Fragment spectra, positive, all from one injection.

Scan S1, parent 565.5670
strong (>30%): 282.2784 [C18H36NO+] 310.3102 [C20H40NO+] 281.2951 [C18H37N2+]
medium (5-30%): 309.3242 299.3052 [C18H39N2O+] 327.3369 [C20H43N2O+] 282.3062 174.1288 [C12H16N+]
weak (<5%): 283.2812 533.9813 148.8151 106.9663
Interpretation: Tentatively N-[2-(hexadecanoylamino)ethyl]octadecanamide, CCCCCCCCCCCCCCCCCC(=O)NCCNC(=O)CCCCCCCCCCCCCCC or a related isomer (C36H72N2O2, [M+H]+). Class: Fatty Acyls. (p = 0.52). RT = 163 s.
Structure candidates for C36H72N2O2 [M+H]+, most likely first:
- N-[2-(hexadecanoylamino)ethyl]octadecanamide, CCCCCCCCCCCCCCCCCC(=O)NCCNC(=O)CCCCCCCCCCCCCCC: 0.43
- other: 0.57

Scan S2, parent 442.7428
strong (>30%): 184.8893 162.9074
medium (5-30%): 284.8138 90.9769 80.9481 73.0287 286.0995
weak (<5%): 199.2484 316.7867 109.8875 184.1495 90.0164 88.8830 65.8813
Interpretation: Likely inorganic or metal-containing ion. (p = 0.80). RT = 172 s

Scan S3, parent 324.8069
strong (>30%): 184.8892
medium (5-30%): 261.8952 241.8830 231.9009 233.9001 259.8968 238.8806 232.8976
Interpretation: Likely inorganic or metal-containing ion. (p = 0.80). RT = 173 s

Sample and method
Instrument: Q Exactive
Run type: blank
Method: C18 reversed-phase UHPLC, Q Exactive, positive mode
Project: EMP 500 Metabolomics
